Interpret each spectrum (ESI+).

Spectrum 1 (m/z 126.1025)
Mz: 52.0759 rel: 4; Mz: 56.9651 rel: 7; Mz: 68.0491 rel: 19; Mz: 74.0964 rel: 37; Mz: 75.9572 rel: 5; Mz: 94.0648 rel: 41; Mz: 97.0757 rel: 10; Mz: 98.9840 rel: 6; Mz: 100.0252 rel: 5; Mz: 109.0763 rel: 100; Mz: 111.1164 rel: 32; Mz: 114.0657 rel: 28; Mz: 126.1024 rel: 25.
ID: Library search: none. No formula scored well. Low-mass fragments fit 109.0763 C6H9N2+, 97.0757 C5H9N2+, 94.0648 C6H8N+, 68.0491 C4H6N+. Eluted at 1140 s.

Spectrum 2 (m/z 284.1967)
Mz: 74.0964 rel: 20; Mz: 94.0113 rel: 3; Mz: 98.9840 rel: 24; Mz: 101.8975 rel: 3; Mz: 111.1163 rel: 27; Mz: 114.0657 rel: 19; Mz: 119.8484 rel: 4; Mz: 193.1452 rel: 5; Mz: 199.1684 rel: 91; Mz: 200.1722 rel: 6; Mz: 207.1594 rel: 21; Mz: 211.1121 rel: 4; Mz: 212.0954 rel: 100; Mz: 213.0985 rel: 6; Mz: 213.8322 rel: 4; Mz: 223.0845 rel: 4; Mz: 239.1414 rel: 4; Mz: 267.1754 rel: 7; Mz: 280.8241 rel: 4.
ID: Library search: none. No formula scored well. Low-mass fragments fit 114.0657 C4H8N3O+, 111.1163 C8H15+, 74.0964 C4H12N+. Eluted at 1186 s.

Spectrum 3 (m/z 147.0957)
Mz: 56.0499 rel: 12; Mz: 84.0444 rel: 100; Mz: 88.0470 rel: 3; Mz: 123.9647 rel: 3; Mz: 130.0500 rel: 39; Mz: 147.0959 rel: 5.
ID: Tentatively 4-guanidinobutanoic acid, NC(N)=NCCCC(=O)O (C5H11N3O2, [M+H]+). What was isolated is the M+1 isotope of that ion. (p = 0.51). Eluted at 741 s.

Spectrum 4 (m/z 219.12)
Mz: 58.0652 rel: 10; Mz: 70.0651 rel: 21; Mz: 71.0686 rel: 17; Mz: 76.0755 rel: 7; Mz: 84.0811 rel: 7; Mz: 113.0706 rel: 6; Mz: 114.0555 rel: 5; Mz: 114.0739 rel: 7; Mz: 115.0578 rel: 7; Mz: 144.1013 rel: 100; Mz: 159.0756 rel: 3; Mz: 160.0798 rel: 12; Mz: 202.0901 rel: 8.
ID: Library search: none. No formula scored well. Low-mass fragments fit 113.0706 C5H9N2O+, 84.0811 C5H10N+, 76.0755 C3H10NO+, 70.0651 C4H8N+, 58.0652 C3H8N+. Eluted at 588 s.

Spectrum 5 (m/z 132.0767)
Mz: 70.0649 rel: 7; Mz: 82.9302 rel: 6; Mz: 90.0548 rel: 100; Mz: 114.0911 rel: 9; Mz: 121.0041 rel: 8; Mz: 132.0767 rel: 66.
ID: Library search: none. No formula scored well. Low-mass fragments fit 90.0548 C3H8NO2+, 70.0649 C4H8N+. Eluted at 954 s.

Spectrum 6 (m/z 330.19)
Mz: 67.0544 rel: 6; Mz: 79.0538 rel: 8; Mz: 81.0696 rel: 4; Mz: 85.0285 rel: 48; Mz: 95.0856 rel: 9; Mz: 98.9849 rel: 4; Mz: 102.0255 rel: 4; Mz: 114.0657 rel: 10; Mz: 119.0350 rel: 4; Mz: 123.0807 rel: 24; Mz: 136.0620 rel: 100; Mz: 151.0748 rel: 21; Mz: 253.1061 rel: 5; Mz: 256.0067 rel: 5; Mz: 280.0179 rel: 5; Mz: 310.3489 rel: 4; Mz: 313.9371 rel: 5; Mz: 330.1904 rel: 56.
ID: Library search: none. No formula scored well. Low-mass fragments fit 136.0620 C5H6N5+, 123.0807 C8H11O+, 114.0657 C4H8N3O+, 95.0856 C7H11+, 85.0285 C4H5O2+, 79.0538 C6H7+, 67.0544 C5H7+. Eluted at 530 s.

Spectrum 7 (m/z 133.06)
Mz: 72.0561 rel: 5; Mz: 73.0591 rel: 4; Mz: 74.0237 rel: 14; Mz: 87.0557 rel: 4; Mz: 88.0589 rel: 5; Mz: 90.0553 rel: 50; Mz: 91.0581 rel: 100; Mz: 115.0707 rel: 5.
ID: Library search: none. No formula scored well. Low-mass fragments fit 90.0553 C3H8NO2+, 74.0237 C2H4NO2+. Eluted at 747 s.

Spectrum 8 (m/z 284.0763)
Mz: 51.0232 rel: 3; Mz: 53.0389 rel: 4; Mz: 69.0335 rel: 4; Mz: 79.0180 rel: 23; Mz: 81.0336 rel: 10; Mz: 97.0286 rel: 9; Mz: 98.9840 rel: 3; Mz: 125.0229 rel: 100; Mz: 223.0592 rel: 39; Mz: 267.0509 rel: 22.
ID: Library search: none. No formula scored well. Low-mass fragments fit 125.0229 C6H5O3+, 97.0286 C5H5O2+, 81.0336 C5H5O+, 79.0180 C5H3O+. Eluted at 643 s.

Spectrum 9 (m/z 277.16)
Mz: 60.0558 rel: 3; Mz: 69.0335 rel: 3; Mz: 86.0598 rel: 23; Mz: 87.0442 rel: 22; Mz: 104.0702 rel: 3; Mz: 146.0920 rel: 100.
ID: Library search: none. No formula scored well. Low-mass fragments fit 146.0920 C5H12N3O2+, 87.0442 C4H7O2+. Eluted at 737 s.

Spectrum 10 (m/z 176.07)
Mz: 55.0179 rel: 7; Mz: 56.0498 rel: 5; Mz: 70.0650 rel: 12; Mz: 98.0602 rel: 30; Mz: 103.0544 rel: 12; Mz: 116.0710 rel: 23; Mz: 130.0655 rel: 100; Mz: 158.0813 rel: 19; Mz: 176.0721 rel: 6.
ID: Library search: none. No formula scored well. Low-mass fragments fit 130.0655 C9H8N+, 103.0544 C8H7+, 98.0602 C5H8NO+, 70.0650 C4H8N+, 56.0498 C3H6N+, 55.0179 C3H3O+. Eluted at 545 s.

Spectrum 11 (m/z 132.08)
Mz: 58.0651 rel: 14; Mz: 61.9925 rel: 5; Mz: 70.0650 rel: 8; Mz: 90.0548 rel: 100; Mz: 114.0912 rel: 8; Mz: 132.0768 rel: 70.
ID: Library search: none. No formula scored well. Low-mass fragments fit 70.0650 C4H8N+, 58.0651 C3H8N+. Eluted at 876 s.

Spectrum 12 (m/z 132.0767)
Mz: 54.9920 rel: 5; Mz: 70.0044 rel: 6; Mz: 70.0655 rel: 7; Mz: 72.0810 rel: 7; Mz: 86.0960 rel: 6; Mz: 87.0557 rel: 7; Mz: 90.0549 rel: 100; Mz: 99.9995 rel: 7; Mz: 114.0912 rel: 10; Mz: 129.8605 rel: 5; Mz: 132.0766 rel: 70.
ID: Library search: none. No formula scored well. Low-mass fragments fit 90.0549 C3H8NO2+, 87.0557 C3H7N2O+. Eluted at 923 s.

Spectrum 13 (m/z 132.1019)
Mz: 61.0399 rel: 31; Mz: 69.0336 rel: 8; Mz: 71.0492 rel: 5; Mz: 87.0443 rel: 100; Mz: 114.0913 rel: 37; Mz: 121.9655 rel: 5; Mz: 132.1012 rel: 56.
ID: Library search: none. No formula scored well. Low-mass fragments fit 114.0913 C6H12NO+, 87.0443 C4H7O2+, 71.0492 C4H7O+. Eluted at 616 s.

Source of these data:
Organism: Homo sapiens
Instrument: Q Exactive
Material: urine
Clinical group: resistant hypertension patients
Method: pHILIC, Q Exactive, positive mode MS/MS
Extract: chloroform/methanol/water (1:3:1)
Smoking: NonSmoker
Study: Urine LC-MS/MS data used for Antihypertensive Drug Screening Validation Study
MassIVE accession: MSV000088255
